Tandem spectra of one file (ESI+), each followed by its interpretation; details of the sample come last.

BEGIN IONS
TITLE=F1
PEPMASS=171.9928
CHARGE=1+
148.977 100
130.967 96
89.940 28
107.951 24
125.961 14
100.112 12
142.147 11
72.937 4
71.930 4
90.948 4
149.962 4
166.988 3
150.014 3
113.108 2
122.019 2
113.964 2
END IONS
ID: Reads as inorganic or metal-containing ion. Retention time: 262 s.

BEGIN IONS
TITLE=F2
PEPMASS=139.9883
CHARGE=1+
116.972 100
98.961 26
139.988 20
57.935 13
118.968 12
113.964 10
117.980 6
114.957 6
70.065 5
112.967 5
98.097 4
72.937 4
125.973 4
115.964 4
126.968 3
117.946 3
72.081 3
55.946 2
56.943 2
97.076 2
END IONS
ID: Reads as inorganic or metal-containing ion. Retention time: 262 s.

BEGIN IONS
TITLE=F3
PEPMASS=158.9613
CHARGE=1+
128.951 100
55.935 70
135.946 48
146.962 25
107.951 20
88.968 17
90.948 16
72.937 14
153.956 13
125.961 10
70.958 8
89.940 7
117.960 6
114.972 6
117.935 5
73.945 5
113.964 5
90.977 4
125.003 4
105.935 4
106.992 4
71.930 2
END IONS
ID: Reads as inorganic or metal-containing ion. Retention time: 264 s.

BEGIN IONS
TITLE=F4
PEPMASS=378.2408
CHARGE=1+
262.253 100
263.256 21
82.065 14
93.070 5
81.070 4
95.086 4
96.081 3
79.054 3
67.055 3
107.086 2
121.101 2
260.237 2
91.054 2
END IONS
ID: The ion is C18H37NO5P+. Much of the strong signal is not assigned to this ion. Retention time: 266 s.

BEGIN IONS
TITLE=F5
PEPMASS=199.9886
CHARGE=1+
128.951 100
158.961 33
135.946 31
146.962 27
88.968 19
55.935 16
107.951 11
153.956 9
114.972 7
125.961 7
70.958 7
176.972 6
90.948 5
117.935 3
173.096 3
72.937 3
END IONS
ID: Reads as inorganic or metal-containing ion. Retention time: 269 s.

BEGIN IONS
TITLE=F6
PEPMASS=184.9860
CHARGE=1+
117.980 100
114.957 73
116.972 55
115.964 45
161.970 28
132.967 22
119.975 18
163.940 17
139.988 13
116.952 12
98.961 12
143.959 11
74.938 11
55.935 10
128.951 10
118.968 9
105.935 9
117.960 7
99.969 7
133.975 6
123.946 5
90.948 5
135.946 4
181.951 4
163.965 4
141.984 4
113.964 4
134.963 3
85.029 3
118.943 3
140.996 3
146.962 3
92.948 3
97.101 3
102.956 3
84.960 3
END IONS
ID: Reads as inorganic or metal-containing ion. Retention time: 270 s.

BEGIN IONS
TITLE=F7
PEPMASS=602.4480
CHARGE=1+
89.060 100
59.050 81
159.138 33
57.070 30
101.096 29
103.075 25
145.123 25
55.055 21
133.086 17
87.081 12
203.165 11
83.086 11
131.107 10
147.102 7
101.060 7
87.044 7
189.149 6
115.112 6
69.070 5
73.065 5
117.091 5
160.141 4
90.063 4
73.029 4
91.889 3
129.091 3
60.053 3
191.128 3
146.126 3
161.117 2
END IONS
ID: [M+NH4]+ of C29H60O11; a weak lead is CCCCCOCCOCCOCCOCCOCCOCCOCCOCCOCCOCCOCCCC or something close to it. Likely class: Organooxygen compounds. Retention time: 271 s.
Assigned peaks: m/z 55.055 C4H7+; m/z 57.070 C4H9+; m/z 59.050 C3H7O+; m/z 69.070 C5H9+; m/z 73.065 C4H9O+; m/z 83.086 C6H11+; m/z 87.044 C4H7O2+; m/z 87.081 C5H11O+; m/z 89.060 C4H9O2+; m/z 101.060 C5H9O2+; m/z 101.096 C6H13O+; m/z 103.075 C5H11O2+; m/z 115.112 C7H15O+; m/z 117.091 C6H13O2+; m/z 131.107 C7H15O2+; m/z 133.086 C6H13O3+; m/z 145.123 C8H17O2+; m/z 147.102 C7H15O3+; m/z 159.138 C9H19O2+; m/z 189.149 C10H21O3+; m/z 203.165 C11H23O3+

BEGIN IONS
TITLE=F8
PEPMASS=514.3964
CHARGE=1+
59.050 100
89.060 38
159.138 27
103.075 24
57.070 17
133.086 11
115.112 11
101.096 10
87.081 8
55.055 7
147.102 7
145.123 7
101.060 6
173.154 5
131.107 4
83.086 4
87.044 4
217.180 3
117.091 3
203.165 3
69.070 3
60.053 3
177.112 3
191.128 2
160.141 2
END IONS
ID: Best ion formula, uncertain: C25H56NO9+. Retention time: 276 s.
Assigned peaks: m/z 55.055 C4H7+; m/z 57.070 C4H9+; m/z 59.050 C3H7O+; m/z 87.081 C5H11O+; m/z 89.060 C4H9O2+; m/z 101.060 C5H9O2+; m/z 101.096 C6H13O+; m/z 103.075 C5H11O2+; m/z 115.112 C7H15O+; m/z 131.107 C7H15O2+; m/z 133.086 C6H13O3+; m/z 145.123 C8H17O2+; m/z 147.102 C7H15O3+; m/z 159.138 C9H19O2+; m/z 173.154 C10H21O2+

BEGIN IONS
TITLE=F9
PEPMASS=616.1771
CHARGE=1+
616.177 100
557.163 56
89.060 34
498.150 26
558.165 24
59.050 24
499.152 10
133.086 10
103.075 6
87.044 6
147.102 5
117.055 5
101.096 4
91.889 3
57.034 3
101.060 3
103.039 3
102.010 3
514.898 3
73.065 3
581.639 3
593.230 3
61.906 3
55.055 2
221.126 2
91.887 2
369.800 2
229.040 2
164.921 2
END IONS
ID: Fragments with one fitting formula: 147.102 C7H15O3+, 133.086 C6H13O3+, 117.055 C5H9O3+, 103.075 C5H11O2+, 103.039 C4H7O3+, 101.096 C6H13O+, 101.060 C5H9O2+, 89.060 C4H9O2+, 87.044 C4H7O2+, 59.050 C3H7O+, 57.034 C3H5O+. Commonly read as 133.086 (polyethylene glycol unit), 89.060 (polyethylene glycol unit), though other structures fit. Retention time: 277 s.

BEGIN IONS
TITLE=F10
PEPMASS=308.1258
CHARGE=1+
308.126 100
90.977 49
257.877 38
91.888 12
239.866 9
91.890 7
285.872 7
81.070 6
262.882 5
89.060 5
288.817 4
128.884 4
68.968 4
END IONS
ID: The ion is C17H19NNaO3+. Another ion of the same compound would help confirm this. Retention time: 279 s.

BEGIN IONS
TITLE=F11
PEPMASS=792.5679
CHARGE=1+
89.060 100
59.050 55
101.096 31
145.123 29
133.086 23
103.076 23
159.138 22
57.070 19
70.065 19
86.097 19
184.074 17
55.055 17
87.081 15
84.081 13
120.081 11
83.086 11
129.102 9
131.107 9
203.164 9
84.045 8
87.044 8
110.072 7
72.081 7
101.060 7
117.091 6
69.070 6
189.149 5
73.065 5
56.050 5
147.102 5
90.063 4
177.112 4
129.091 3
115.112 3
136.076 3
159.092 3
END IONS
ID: Best ion formula, uncertain: C38H82NO15+. This scan alone may not settle the call. Retention time: 280 s.
Assigned peaks: m/z 55.055 C4H7+; m/z 57.070 C4H9+; m/z 59.050 C3H7O+; m/z 69.070 C5H9+; m/z 73.065 C4H9O+; m/z 83.086 C6H11+; m/z 87.044 C4H7O2+; m/z 87.081 C5H11O+; m/z 89.060 C4H9O2+; m/z 101.060 C5H9O2+; m/z 101.096 C6H13O+; m/z 103.076 C5H11O2+; m/z 117.091 C6H13O2+; m/z 131.107 C7H15O2+; m/z 133.086 C6H13O3+; m/z 145.123 C8H17O2+; m/z 147.102 C7H15O3+; m/z 159.138 C9H19O2+; m/z 177.112 C8H17O4+; m/z 184.074 C9H12O4+•; m/z 189.149 C10H21O3+; m/z 203.164 C11H23O3+

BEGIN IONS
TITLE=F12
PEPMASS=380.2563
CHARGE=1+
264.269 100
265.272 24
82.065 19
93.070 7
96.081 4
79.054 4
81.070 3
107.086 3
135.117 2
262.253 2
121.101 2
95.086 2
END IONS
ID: Probably SPBP 18:1;O2, C18H38NO5P, as [M+H]+. Much of the strong signal is not assigned to this ion. Retention time: 281 s.

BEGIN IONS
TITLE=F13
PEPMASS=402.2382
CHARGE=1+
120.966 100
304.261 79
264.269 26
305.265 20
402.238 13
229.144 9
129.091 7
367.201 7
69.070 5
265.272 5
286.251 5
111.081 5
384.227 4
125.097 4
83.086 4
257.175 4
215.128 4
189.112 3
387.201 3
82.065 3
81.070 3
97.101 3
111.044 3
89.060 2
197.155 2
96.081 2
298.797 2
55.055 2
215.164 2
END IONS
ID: The ion is C18H38NNaO5P+. Retention time: 283 s.

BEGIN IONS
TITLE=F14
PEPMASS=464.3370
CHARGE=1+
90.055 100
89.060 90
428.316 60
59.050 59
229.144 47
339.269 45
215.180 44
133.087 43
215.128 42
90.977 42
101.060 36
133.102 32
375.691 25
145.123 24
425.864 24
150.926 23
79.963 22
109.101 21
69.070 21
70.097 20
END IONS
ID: [M+H]+ of C27H45NO5; probably Ala-DCA, CC(NC(=O)CCC(C)C1CCC2C3CCC4CC(O)CCC4(C)C3CC(O)C12C)C(=O)O or a near isomer. Likely class: Steroids and steroid derivatives. This scan alone may not settle the call. Retention time: 286 s.
Assigned peaks: m/z 59.050 C3H7O+; m/z 69.070 C5H9+; m/z 90.055 C3H8NO2+; m/z 101.060 C5H9O2+; m/z 109.101 C8H13+; m/z 133.102 C10H13+; m/z 145.123 C8H17O2+; m/z 215.128 C11H19O4+; m/z 215.180 C16H23+; m/z 229.144 C12H21O4+; m/z 339.269 C24H35O+; m/z 428.316 C27H42NO3+ (2 H2O lost)

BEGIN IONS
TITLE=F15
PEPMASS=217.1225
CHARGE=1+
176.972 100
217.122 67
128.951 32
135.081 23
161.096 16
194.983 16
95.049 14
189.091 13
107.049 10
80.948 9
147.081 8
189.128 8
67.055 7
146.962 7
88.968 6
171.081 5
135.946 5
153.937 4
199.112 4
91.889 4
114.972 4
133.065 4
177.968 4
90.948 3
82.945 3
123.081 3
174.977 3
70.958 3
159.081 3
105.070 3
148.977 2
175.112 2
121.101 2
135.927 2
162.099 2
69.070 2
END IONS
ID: The ion is C14H17O2+. Much of the strong signal is not assigned to this ion. Retention time: 286 s.

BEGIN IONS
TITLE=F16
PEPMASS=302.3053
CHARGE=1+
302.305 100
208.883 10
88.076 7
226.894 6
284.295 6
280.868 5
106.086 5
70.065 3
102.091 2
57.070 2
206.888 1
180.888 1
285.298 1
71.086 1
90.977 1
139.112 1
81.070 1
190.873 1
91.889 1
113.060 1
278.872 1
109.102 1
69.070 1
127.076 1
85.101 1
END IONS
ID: The ion is C18H40NO2+. Retention time: 287 s.

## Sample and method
Sample origin: Homo sapiens
MS platform: Q Exactive
Study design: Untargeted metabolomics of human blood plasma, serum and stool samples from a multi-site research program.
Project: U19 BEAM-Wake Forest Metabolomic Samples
Tags: Serum, Plasma, Fecal
